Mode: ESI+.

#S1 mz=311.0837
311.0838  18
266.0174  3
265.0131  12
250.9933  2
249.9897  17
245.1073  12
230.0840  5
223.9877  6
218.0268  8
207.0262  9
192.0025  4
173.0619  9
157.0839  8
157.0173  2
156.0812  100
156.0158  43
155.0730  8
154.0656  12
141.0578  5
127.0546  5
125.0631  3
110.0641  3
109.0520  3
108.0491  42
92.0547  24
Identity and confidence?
Likely Sulfadimethoxine, COc1cc(NS(=O)(=O)c2ccc(N)cc2)nc(OC)n1 (C12H14N4O4S, [M+H]+). Class: Benzene and substituted derivatives. Estimated probability 0.77. It comes off at 4.1 min.
Chance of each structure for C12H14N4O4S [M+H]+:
- Sulfadimethoxine, COc1cc(NS(=O)(=O)c2ccc(N)cc2)nc(OC)n1 77%
- sulphamoprine, COc1cc(OC)nc(NS(=O)(=O)c2ccc(N)cc2)n1 9%
- Sulfadoxine, COc1ncnc(NS(=O)(=O)c2ccc(N)cc2)c1OC 5%
- none of these 9%
Fragment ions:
- 92.0547 = C3H10NS+
- 108.0491 = C3H10NOS+
- 127.0546 = C10H7+ (loss of C2H8N4O4S)
- 156.0812 = C11H10N+ (loss of CH5N3O4S)
- 311.0838 = C12H15N4O4S+ (precursor)

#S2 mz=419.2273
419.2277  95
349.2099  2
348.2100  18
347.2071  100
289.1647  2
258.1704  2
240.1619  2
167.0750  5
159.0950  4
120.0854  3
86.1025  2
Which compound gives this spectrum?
Likely formula C18H36O9 ([M+Na]+, ion C18H36NaO9+). Class: Carboxylic acids and derivatives. Estimated probability 0.89. It comes off at 4.0 min.
Chance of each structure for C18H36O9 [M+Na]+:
- CCCOCCOCCOCCOCCOCCOCCOCCC(=O)O 6%
- O=C(O)CCOCCCOCCCOCCCOCCCOCC(O)CO (in silico) 4%
- CC(C)OCCOCCOCCOCCOCCOCCOCCC(=O)O 4%
- COCCOCCOCCOCCOCCCOCCCOCCC(=O)O (in silico) 3%
- none of these 83%

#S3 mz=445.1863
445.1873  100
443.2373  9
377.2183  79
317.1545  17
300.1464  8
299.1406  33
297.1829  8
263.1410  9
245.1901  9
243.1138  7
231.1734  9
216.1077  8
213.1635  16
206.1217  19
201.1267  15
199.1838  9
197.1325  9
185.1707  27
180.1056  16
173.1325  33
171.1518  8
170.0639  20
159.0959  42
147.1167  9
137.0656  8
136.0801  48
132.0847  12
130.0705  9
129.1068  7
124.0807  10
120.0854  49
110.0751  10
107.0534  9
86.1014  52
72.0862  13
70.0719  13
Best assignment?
No annotation. It comes off at 3.8 min.

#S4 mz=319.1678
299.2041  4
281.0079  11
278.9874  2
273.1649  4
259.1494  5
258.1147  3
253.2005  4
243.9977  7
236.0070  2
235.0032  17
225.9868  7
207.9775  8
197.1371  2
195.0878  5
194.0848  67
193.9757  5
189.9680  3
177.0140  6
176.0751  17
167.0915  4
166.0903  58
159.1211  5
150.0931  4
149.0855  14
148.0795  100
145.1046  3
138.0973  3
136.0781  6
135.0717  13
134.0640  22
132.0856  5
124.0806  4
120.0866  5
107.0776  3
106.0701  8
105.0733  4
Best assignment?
Ion formula probably C17H23N2O4+. This scan alone may not settle the call. Some main peaks are unassigned, so the spectrum may be mixed. It comes off at 4.0 min.

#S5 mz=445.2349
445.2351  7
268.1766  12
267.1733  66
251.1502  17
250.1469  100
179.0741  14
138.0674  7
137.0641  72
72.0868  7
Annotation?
[M+H]+ of C24H32N2O6; best candidate, uncertain: JBIR-94, COc1cc(CCC(=O)NCCCCNC(=O)CCc2ccc(O)c(OC)c2)ccc1O. Class: Phenols. Estimated probability 0.67. It comes off at 3.9 min.
Chance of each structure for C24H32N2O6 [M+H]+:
- JBIR-94, COc1cc(CCC(=O)NCCCCNC(=O)CCc2ccc(O)c(OC)c2)ccc1O 67%
- none of these 33%
Fragment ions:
- 250.1469 = C14H20NO3+ (loss of C10H13NO3)
- 267.1733 = C14H23N2O3+ (loss of C10H10O3)
- 445.2351 = C24H33N2O6+ (precursor)

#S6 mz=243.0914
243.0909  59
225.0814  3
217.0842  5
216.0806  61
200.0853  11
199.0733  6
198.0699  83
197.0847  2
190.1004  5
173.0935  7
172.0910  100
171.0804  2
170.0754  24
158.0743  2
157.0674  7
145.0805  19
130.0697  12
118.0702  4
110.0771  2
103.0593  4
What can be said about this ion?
Likely lumichrome, Cc1cc2nc3[nH]c(=O)[nH]c(=O)c3nc2cc1C (C12H10N4O2, [M+H]+). Some main peaks are unassigned, so the spectrum may be mixed. It comes off at 3.8 min.

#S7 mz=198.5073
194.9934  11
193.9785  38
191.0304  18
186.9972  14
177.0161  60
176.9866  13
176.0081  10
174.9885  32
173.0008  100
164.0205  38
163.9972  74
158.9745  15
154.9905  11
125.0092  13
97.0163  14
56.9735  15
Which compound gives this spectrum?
Reads as inorganic or metal-containing ion. This scan alone may not settle the call. Estimated probability 0.69. It comes off at 3.9 min.

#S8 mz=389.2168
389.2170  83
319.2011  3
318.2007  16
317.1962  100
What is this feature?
Likely formula C17H34O8 ([M+Na]+, ion C17H34NaO8+). This scan alone may not settle the call. Estimated probability 0.75. It comes off at 4.2 min.
Chance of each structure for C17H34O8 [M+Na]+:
- CCCCOCCOCCOCCOCCOCCOCCC(=O)O 23%
- none of these 77%

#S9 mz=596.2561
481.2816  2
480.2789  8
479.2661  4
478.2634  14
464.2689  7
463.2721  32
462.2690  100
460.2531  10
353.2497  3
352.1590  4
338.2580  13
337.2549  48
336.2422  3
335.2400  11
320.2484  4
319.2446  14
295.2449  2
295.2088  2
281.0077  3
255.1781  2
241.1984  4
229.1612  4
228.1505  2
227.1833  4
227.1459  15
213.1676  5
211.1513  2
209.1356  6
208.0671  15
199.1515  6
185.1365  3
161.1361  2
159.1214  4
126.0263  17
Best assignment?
Tentatively 3-Sulfocholyltaurine, CC(CCC(=O)NCCS(=O)(=O)O)C1CCC2C3C(O)CC4CC(OS(=O)(=O)O)CCC4(C)C3CC(O)C12C or a related isomer (C26H45NO10S2, [M+H]+). Class: Steroids and steroid derivatives. Estimated probability 0.52. It comes off at 4.1 min.
Chance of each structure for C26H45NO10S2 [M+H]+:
- 3-Sulfocholyltaurine, CC(CCC(=O)NCCS(=O)(=O)O)C1CCC2C3C(O)CC4CC(OS(=O)(=O)O)CCC4(C)C3CC(O)C12C 40%
- CC(CCC(=O)NCCS(=O)(=O)O)C1CCC2C3C(OS(=O)(=O)O)CC4CC(O)CCC4(C)C3CC(O)C12C 13%
- CC(CCC(=O)NCCS(=O)(=O)O)C1CCC2C3C(OS(=O)(=O)O)C(O)C4CC(O)CCC4(C)C3CCC12C 6%
- none of these 41%
Fragment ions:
- 199.1515 = C12H23S+
- 213.1676 = C13H25S+

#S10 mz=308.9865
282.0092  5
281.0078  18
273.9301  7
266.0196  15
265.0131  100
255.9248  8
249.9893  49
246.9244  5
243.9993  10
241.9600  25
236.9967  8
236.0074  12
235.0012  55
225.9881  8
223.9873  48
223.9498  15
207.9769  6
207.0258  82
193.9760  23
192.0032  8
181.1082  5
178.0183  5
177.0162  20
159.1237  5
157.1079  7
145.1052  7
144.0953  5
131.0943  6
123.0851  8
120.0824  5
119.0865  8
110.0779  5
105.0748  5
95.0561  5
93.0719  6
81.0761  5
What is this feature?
Tentative formulas, best first: C8H9N2O7S2+ (score 0.18, explains 76%). It comes off at 4.0 min.

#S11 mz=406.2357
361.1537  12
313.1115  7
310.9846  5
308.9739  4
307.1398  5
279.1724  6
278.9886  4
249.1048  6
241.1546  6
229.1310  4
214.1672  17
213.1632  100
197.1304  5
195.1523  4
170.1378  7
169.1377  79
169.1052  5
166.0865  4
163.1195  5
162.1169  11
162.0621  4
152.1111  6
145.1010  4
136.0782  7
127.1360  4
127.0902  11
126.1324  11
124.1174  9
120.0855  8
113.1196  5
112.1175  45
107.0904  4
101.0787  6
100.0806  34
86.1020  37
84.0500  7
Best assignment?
Ion formula probably C21H32N3O5+. This scan alone may not settle the call. Some main peaks are unassigned, so the spectrum may be mixed. It comes off at 4.1 min.

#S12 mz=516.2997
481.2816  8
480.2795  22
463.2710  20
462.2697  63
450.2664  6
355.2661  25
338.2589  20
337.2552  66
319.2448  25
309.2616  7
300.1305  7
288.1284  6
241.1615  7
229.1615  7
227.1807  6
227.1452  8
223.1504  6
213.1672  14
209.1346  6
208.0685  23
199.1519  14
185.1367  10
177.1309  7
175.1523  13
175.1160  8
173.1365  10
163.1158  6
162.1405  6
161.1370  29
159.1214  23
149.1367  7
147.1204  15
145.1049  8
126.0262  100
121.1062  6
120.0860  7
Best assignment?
The ion is C26H46NO7S+. Class: Steroids and steroid derivatives. Estimated probability 1.00. It comes off at 4.2 min.
Fragment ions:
- 120.0860 = C5H14NS+
- 145.1049 = C8H17S+
- 147.1204 = C8H19S+
- 159.1214 = C9H19S+
- 161.1370 = C9H21S+
- 163.1158 = C8H19OS+
- 173.1365 = C10H21S+
- 175.1160 = C9H19OS+
- 177.1309 = C9H21OS+
- 185.1367 = C11H21S+
- 199.1519 = C12H23S+
- 209.1346 = C16H17+
- 213.1672 = C13H25S+
- 223.1504 = C17H19+
- 227.1452 = C16H19O+
- 227.1807 = C17H23+
- 288.1284 = C13H22NO4S+
- 300.1305 = C14H22NO4S+
- 462.2697 = C26H40NO4S+ (loss of 3 H2O)
- 480.2795 = C26H42NO5S+ (loss of 2 H2O)

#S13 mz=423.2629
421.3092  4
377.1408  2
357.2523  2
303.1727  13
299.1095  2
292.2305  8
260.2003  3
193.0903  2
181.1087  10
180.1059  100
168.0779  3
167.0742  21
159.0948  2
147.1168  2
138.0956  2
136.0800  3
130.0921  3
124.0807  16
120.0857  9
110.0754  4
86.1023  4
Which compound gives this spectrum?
Ion formula probably C21H35N4O5+. Some main peaks are unassigned, so the spectrum may be mixed. It comes off at 3.8 min.

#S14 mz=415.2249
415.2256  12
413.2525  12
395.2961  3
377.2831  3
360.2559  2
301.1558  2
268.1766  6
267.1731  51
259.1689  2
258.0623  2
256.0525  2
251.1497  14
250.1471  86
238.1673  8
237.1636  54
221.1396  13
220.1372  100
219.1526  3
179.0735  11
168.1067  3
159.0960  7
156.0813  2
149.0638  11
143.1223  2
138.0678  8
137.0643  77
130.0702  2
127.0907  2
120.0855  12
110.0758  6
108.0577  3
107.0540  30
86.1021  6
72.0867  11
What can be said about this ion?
The ion is C23H31N2O5+. This scan alone may not settle the call. It comes off at 3.9 min.

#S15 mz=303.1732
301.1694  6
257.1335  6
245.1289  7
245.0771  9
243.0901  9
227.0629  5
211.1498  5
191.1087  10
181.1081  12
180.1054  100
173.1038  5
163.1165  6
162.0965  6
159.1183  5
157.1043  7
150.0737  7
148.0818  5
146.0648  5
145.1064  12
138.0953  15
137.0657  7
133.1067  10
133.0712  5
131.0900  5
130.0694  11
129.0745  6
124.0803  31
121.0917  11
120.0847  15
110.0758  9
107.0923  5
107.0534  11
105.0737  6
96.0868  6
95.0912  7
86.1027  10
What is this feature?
Ion formula probably C17H23N2O3+. This scan alone may not settle the call. Some main peaks are unassigned, so the spectrum may be mixed. It comes off at 3.8 min.

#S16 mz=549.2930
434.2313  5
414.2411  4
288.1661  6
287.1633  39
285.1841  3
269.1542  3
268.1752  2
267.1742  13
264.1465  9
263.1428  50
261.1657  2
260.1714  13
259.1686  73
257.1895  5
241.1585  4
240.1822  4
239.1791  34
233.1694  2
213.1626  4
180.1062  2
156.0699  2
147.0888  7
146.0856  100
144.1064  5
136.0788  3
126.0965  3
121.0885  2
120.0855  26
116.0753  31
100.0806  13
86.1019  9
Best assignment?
Ion formula probably C27H41N4O8+. Estimated probability 0.63. It comes off at 3.7 min.
Fragment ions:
- 414.2411 = C23H32N3O4+ (loss of C4H9NO4)
- 434.2313 = C22H32N3O6+ (loss of C5H9NO2)

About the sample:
Organism or sample type: Mus musculus
Mass spectrometer: impact
Health: healthy
Material: feces
Treatment: uninfected control
Extract: 50% methanol
Time: day 35 post-infection
Method: LC-MS C18 positive ESI, maXis Impact
Latitude and longitude as deposited: 32.84 N, 117.26 W
Infection phase: post
